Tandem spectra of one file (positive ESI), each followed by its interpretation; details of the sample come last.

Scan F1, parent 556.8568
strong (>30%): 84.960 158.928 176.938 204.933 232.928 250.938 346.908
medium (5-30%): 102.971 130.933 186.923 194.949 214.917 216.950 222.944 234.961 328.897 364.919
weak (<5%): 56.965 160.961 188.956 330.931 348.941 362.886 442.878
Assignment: Likely inorganic or metal-containing ion. (p = 0.80). RT 175 s.

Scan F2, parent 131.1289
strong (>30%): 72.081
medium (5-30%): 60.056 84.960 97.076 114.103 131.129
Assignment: [M+H]+ of C5H14N4; probably Agmatine, N=C(N)NCCCCN or a near isomer. (p = 0.87). RT 177 s.
Possible structures for C5H14N4 [M+H]+ (probability): Agmatine, N=C(N)NCCCCN, p=47% | not listed, p=53%
Assigned peaks: 131.129 C5H15N4+ precursor | 114.103 C5H12N3+ | 72.081 C4H10N+

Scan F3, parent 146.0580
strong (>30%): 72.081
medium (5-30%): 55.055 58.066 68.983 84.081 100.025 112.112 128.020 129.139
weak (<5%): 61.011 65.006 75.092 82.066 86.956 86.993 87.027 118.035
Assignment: By mass alone: 58.066 C3H8N+, 55.055 C4H7+. No formula scored well. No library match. RT 177 s.

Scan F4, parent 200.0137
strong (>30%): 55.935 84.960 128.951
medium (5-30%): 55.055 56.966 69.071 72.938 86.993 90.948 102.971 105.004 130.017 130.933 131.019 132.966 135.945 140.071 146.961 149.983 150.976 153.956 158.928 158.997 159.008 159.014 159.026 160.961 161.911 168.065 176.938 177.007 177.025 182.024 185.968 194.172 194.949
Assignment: Likely inorganic or metal-containing ion. (p = 0.65). RT 179 s.

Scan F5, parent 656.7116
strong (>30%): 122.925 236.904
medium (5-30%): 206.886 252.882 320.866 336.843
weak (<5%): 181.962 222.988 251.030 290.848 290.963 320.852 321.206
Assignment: Likely inorganic or metal-containing ion. (p = 0.80). RT 183 s.

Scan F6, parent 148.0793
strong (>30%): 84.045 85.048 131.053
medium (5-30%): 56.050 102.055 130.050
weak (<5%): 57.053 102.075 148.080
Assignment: Neutral losses: NH3 to 131.053. By mass alone: 56.050 C3H6N+. No formula scored well. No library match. RT 185 s.

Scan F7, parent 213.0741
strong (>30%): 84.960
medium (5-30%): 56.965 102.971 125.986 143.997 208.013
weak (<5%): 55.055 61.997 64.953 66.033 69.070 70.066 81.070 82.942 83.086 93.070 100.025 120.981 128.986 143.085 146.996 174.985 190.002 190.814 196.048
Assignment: Tentative composition C6H14KN4O2+. This ion alone may not settle the call. Some main peaks are unassigned, so the spectrum may be mixed. RT 186 s.

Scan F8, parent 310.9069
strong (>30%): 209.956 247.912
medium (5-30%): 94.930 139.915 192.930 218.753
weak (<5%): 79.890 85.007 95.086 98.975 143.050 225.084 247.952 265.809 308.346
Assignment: Likely inorganic or metal-containing ion. (p = 0.80). RT 191 s.

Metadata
Organism or sample type: Arabidopsis thaliana
Instrument: Q Exactive
Method: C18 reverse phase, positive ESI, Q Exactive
Time: 1 h after wounding
Extract: methanol-water (1:1)
Treatment: wounding
Material: leaves
Genotype: sulfotransferase 2a mutant
Setting: ambient light
Title: Athaliana WT mutant 0-6h positive mode
